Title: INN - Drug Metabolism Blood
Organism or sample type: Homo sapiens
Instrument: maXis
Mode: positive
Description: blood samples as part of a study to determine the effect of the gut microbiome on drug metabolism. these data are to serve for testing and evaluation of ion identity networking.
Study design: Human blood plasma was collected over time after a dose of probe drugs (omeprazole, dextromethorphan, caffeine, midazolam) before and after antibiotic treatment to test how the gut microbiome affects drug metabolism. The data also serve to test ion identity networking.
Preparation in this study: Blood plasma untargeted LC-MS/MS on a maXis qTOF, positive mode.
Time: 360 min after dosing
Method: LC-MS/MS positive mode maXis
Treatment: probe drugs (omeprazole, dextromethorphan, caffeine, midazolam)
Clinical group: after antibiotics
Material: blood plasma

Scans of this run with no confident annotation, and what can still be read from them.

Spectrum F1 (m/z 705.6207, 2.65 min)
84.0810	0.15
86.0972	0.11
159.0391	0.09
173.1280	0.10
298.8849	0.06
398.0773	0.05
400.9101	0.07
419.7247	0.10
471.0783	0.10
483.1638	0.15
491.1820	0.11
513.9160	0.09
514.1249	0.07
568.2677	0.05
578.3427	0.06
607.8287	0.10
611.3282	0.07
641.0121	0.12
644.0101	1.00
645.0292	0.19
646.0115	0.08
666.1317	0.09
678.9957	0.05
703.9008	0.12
Low-mass fragments fit 86.0972 C5H12N+, 84.0810 C5H10N+. Commonly read as 84.0810 (lysine or pipecolate immonium), though other structures fit. No formula scored well. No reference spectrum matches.

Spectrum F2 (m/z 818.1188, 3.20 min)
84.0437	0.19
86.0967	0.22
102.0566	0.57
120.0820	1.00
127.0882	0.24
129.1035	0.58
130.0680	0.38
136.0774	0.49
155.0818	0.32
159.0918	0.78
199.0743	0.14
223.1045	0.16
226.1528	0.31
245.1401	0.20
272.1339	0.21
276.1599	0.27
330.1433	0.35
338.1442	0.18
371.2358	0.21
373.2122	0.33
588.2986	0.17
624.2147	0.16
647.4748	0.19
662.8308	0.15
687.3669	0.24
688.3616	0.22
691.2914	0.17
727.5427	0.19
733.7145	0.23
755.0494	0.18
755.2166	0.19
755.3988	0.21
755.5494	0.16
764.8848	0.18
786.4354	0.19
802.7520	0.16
Low-mass fragments fit 127.0882 C6H11N2O+, 102.0566 C4H8NO2+, 86.0967 C5H12N+. Commonly read as 86.0967 (leucine or isoleucine immonium), though other structures fit. No formula scored well. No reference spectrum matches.

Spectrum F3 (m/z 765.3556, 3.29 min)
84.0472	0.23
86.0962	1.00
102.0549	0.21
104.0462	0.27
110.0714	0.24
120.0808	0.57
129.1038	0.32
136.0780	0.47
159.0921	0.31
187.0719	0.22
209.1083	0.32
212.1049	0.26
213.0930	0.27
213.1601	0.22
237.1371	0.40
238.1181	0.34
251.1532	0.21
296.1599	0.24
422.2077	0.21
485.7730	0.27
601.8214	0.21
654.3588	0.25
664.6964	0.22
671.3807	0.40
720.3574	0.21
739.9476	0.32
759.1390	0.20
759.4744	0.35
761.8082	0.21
Low-mass fragments fit 129.1038 C6H13N2O+, 102.0549 C4H8NO2+, 86.0962 C5H12N+. Commonly read as 86.0962 (leucine or isoleucine immonium), though other structures fit. No formula scored well. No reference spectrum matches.

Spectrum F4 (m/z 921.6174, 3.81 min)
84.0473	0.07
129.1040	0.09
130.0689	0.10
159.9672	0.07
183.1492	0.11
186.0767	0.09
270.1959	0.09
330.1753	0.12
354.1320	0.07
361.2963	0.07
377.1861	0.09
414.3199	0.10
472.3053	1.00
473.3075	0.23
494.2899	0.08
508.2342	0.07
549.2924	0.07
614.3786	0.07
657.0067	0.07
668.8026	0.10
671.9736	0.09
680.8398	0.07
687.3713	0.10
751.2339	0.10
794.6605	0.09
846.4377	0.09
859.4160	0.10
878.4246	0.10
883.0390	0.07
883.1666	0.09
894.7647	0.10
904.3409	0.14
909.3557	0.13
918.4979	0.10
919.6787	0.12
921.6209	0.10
The ion is C52H86N2NaO10+. A better scan would help confirm this. (p = 0.97).
Peak assignments: 129.1040 = C6H13N2O+; 183.1492 = C10H19N2O+; 186.0767 = C8H12NO4+; 330.1753 = C12H28NO9+; 361.2963 = C20H41O5+; 508.2342 = C27H35NNaO7+; 549.2924 = C30H42N2NaO6+; 614.3786 = C37H53NNaO5+; 921.6209 = C52H86N2NaO10+ precursor

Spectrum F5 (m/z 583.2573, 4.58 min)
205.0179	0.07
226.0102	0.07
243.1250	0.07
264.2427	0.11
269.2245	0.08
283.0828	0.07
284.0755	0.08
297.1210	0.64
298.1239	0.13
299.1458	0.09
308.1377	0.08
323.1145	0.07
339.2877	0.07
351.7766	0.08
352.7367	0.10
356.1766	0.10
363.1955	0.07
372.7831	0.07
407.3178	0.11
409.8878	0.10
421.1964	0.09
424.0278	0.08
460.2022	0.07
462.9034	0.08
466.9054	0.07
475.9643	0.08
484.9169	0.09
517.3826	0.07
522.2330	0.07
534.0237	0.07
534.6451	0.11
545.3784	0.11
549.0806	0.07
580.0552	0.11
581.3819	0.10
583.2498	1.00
Tentative formulas, best first: C32H39O10+, score 0.12. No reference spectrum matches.
